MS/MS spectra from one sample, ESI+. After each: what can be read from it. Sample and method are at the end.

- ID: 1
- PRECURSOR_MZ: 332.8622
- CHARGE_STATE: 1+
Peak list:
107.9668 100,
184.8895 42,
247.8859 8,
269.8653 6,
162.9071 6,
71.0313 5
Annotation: Reads as inorganic or metal-containing ion. Confidence 0.80. tR 1268 s. CE 30.

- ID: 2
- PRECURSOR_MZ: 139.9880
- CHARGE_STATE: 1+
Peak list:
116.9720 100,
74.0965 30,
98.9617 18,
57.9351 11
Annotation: Reads as inorganic or metal-containing ion. Confidence 0.80. tR 1269 s. CE 30.

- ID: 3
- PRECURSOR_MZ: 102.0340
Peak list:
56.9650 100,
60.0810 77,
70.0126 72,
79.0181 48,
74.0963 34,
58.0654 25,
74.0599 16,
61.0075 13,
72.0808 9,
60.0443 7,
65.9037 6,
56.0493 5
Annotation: No confident match or formula. tR 1273 s. CE 30.

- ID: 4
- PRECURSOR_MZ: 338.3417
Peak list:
338.3416 100 "precursor",
321.3150 26 "C22H41O+",
83.0861 19 "C6H11+",
69.0700 19 "C5H9+",
57.0703 15 "C4H9+",
97.1015 14 "C7H13+",
303.3059 13 "C22H39+",
107.9670 11,
95.0858 9 "C7H11+",
81.0706 9 "C6H9+",
55.0546 7 "C4H7+",
71.0856 7 "C5H11+",
86.0603 7 "C4H8NO+",
100.0755 7 "C5H10NO+",
67.0541 7 "C5H7+",
135.1173 6 "C10H15+",
111.1171 6 "C8H15+",
149.1330 5 "C11H17+"
Annotation: Tentatively the lipid FA 22:1 amide (C22H43NO, [M+H]+). Confidence 0.56. tR 1267 s. CE 30.

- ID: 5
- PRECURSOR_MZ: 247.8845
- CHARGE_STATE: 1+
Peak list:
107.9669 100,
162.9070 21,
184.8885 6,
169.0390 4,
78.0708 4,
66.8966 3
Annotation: Reads as inorganic or metal-containing ion. This scan alone may not settle the call. Confidence 0.78. tR 1270 s. CE 30.

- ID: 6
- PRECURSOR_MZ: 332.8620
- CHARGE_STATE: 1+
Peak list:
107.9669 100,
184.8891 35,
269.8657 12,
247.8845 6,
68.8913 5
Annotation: Reads as inorganic or metal-containing ion. Confidence 0.80. tR 1272 s. CE 30.

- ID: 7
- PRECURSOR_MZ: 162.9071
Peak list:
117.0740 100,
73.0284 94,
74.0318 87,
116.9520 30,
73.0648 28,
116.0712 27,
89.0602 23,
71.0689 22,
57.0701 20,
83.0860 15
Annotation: Not annotated. The spectrum may be mixed. tR 1267 s. CE 30.

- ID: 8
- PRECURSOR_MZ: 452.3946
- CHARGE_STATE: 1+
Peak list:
239.1490 100 "C10H23O6+",
89.0601 63,
133.0861 39,
177.1125 8,
107.9669 4,
195.1228 3,
239.1209 3
Annotation: Likely CCCCCCCCCCCCCCOCCOCCOCCOCCOCCO or a close isomer (C24H50O6, [M+NH4]+). Class: Organooxygen compounds. Confidence 0.74. tR 1270 s. CE 30.
Candidates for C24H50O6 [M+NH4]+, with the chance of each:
CCCCCCCCCCCCCCOCCOCCOCCOCCOCCO, p=74%
something else, p=26%

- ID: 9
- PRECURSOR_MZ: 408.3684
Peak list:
195.1231 100 "C8H19O5+",
89.0602 40,
107.9669 23,
133.0858 21,
250.1775 7,
177.1115 5,
221.1761 5,
280.0241 4,
81.0187 4,
338.8179 4,
130.0429 3
Annotation: C22H50NO5+; most likely C22H46O5 as [M+NH4]+. No structure assigned. Class: Organooxygen compounds. Confidence 0.82. tR 1264 s. CE 30.
Candidates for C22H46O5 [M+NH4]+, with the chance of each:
2-[2-[2-(2-tetradecoxyethoxy)ethoxy]ethoxy]ethanol, CCCCCCCCCCCCCCOCCOCCOCCOCCO, p=30%
CCCCCCCCCCCCC(C)OCCOCCOCCOCCO (in silico), p=3%
something else, p=67%

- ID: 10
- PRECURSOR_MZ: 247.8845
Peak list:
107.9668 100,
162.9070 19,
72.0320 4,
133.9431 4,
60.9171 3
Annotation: Reads as inorganic or metal-containing ion. Confidence 0.65. tR 1274 s. CE 30.

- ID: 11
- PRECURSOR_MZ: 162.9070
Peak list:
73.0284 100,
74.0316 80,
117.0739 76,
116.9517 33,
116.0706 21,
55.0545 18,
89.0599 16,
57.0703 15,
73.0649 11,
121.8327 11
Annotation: No confident match or formula. tR 1272 s. CE 30.

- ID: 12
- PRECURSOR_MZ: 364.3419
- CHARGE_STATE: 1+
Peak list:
151.0966 100 "C6H15O4+",
89.0601 55,
133.0862 11,
107.9664 10,
73.0283 9 "C3H5O2+",
128.8630 7
Annotation: Tentatively 2-[2-(2-tetradecoxyethoxy)ethoxy]ethanol, CCCCCCCCCCCCCCOCCOCCOCCO or a related isomer (C20H42O4, [M+NH4]+). Class: Organooxygen compounds. Confidence 0.50. tR 1267 s. CE 30.
Candidates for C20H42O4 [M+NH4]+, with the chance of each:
2-[2-(2-tetradecoxyethoxy)ethoxy]ethanol, CCCCCCCCCCCCCCOCCOCCOCCO, p=50%
2-[2-(2-tetradecan-2-yloxyethoxy)ethoxy]ethanol, CCCCCCCCCCCCC(C)OCCOCCOCCO, p=5%
something else, p=45%

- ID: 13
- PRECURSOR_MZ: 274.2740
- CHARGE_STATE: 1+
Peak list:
274.2741 100 "precursor",
256.2637 6 "C16H34NO+",
88.0760 5 "C4H10NO+",
106.0862 4 "C4H12NO2+",
70.0652 2 "C4H8N+",
193.9622 1,
57.0241 1,
86.0297 1,
87.8933 1,
118.8630 1,
207.2641 1,
112.9723 1,
185.1514 1,
85.0807 1
Annotation: The ion is C16H36NO2+. Confidence 0.99. tR 1271 s. CE 30.
Candidates, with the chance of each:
Palmitic acid, CCCCCCCCCCCCCCCC(=O)O as [M+NH4]+, p=30%
Lauryldiethanolamine, CCCCCCCCCCCCN(CCO)CCO as [M+H]+, p=28%
something else, p=42%

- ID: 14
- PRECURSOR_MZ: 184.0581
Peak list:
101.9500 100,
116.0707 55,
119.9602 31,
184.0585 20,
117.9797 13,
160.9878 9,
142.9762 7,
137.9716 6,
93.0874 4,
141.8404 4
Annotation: Reads as inorganic or metal-containing ion. Confidence 0.80. tR 1272 s. CE 30.

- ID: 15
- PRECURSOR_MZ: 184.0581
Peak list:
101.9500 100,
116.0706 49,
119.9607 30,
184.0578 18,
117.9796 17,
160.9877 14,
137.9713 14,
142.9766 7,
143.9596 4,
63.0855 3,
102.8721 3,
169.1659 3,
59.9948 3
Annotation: Reads as inorganic or metal-containing ion. Confidence 0.80. tR 1268 s. CE 30.

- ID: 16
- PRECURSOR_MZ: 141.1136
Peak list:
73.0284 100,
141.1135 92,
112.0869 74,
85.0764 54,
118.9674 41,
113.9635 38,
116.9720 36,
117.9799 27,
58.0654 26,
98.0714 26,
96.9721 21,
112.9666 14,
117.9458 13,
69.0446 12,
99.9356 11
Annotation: The ion is C6H13N4+. The spectrum may be mixed. tR 1273 s. CE 30.

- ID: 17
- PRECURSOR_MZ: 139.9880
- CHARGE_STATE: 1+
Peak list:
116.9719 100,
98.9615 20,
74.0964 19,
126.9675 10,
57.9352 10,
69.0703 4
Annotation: Likely nickel adduct ion: NiC4H6N2+. Confidence 0.60. tR 1264 s. CE 30.

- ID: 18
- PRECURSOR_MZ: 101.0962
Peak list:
55.0546 100 "C4H7+",
83.0862 90 "C6H11+",
59.0494 58 "C3H7O+",
59.9305 34,
101.0959 27 "precursor",
56.9650 24,
70.0127 17,
89.0020 16,
57.0701 16 "C4H9+",
55.0180 11,
53.9548 11
Annotation: C6H13O+; most likely C6H12O as [M+H]+. No structure assigned. Confidence 0.90. The spectrum may be mixed. tR 1269 s. CE 30.
Candidates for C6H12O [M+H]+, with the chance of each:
Methyl isobutyl ketone, CC(=O)CC(C)C, p=34%
3-Hexen-1-ol, CCC=CCCO, p=3%
Ethyl isopropyl ketone, CCC(=O)C(C)C, p=3%
something else, p=60%

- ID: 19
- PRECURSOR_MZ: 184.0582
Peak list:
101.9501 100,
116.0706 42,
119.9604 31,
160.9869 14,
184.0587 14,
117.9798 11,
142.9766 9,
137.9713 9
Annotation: Reads as inorganic or metal-containing ion. Confidence 0.80. tR 1264 s. CE 30.

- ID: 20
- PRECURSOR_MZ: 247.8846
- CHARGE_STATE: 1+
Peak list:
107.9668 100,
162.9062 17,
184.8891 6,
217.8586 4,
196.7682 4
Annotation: Reads as inorganic or metal-containing ion. This scan alone may not settle the call. Confidence 0.78. tR 1265 s. CE 30.

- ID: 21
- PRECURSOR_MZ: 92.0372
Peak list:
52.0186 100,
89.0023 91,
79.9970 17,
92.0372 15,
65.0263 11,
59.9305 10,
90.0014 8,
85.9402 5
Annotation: Losses from the precursor: HCN to 65.0263. Small ions: 52.0186 C3H2N+. tR 1270 s. CE 30.

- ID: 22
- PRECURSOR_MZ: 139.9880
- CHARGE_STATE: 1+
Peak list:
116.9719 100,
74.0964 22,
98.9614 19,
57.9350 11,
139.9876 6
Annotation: Reads as inorganic or metal-containing ion. Confidence 0.80. tR 1273 s. CE 30.

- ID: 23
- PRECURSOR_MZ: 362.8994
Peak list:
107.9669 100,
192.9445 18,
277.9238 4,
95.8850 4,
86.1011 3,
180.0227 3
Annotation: Likely salt cluster ion: N4O12Na5+. Confidence 0.97. tR 1269 s. CE 30.

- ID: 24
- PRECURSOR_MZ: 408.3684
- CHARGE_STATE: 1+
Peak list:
195.1228 100 "C8H19O5+",
89.0601 47,
133.0861 21,
107.9670 12,
177.1128 4,
221.1762 4,
151.0958 4,
107.0701 3,
85.1011 3,
57.0702 3,
250.1777 3,
218.2255 2,
292.0700 2,
106.9439 2
Annotation: C22H50NO5+; most likely C22H46O5 as [M+NH4]+. No structure assigned. Class: Organooxygen compounds. Confidence 0.84. tR 1268 s. CE 30.
Candidates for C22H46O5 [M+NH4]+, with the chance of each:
2-[2-[2-(2-tetradecoxyethoxy)ethoxy]ethoxy]ethanol, CCCCCCCCCCCCCCOCCOCCOCCOCCO, p=30%
CCCCCCCCCCCCC(C)OCCOCCOCCOCCO (in silico), p=3%
something else, p=67%

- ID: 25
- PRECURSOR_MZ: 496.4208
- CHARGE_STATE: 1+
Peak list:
283.1752 100 "C12H27O7+",
89.0601 64,
133.0859 34,
107.9670 18,
177.1121 13,
207.7830 5,
88.9497 4
Annotation: C26H58NO7+; most likely C26H54O7 as [M+NH4]+. No structure assigned. Class: Organooxygen compounds. Confidence 0.90. tR 1271 s. CE 30.
Candidates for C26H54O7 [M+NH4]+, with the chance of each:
3,6,9,12,15,18-Hexaoxadotriacontan-1-ol, CCCCCCCCCCCCCCOCCOCCOCCOCCOCCOCCO, p=30%
CCCCCCCCCCCCC(C)OCCOCCOCCOCCOCCOCCO (in silico), p=7%
something else, p=63%

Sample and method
MS platform: Thermo Q Exactive Orbitrap
Study design: Mouse intestinal contents were profiled by untargeted metabolomics to see how enterotoxigenic Bacteroides fragilis and its toxin BFT change the gut metabolome.
Run type: pooled QC
This injection: material: Feces; chromatography: Reversed phase; Thermo Hypersil GOLD aQ (100 x 2.1mm,1.9um)
Dataset: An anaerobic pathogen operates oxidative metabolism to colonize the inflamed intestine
